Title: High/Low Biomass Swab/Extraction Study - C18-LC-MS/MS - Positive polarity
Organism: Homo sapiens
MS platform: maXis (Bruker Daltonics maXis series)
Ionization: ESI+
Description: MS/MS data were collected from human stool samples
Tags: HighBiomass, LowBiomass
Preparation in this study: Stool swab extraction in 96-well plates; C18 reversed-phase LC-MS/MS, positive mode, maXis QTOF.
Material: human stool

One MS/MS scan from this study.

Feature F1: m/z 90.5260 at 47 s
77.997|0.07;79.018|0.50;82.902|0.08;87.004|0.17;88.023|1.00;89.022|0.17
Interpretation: No annotation.
